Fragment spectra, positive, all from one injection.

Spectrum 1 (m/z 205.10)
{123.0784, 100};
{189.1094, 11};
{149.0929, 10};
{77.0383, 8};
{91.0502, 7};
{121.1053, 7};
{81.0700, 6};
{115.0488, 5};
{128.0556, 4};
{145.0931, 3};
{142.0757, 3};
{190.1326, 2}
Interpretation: Low-mass fragments fit 81.0700 C6H9+, 77.0383 C6H5+. No confident formula. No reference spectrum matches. Retention time: 14.0 min.

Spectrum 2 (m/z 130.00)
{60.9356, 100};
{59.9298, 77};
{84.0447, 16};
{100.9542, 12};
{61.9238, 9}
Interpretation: Likely inorganic or metal-containing ion. This scan alone may not settle the call. Retention time: 14.0 min.

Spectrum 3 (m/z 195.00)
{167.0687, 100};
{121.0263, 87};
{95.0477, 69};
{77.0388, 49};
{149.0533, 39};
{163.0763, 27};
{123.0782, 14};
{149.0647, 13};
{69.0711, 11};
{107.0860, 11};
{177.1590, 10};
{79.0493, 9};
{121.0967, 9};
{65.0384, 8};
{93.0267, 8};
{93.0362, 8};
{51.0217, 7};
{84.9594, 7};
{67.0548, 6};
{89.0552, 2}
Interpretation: No confident formula. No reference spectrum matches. Retention time: 14.0 min.

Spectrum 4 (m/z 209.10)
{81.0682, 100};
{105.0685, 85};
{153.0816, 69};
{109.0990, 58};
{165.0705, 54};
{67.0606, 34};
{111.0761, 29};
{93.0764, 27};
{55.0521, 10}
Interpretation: Likely inorganic or metal-containing ion. This scan alone may not settle the call. Retention time: 14.0 min.

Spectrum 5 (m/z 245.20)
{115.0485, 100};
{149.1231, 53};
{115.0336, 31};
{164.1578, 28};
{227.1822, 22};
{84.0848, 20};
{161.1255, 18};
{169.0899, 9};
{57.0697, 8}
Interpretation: Likely inorganic or metal-containing ion. This scan alone may not settle the call. Retention time: 14.0 min.

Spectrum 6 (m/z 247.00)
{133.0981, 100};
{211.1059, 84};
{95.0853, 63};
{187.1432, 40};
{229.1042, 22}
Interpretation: Likely inorganic or metal-containing ion. This scan alone may not settle the call. Retention time: 14.0 min.

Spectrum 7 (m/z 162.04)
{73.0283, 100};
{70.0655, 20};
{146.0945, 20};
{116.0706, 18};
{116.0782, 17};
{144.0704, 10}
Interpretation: Low-mass fragments fit 73.0283 C3H5O2+. No confident formula. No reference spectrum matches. Retention time: 14.0 min.

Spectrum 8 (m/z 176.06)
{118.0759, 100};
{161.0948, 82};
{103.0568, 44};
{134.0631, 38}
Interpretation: Likely inorganic or metal-containing ion. This scan alone may not settle the call. Retention time: 14.0 min.

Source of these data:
Source: Mus musculus
Acquired on: ABI Sciex 5600 TripleTOF
Material: serum
Treatment: untreated control
Genotype: wild type
Sample: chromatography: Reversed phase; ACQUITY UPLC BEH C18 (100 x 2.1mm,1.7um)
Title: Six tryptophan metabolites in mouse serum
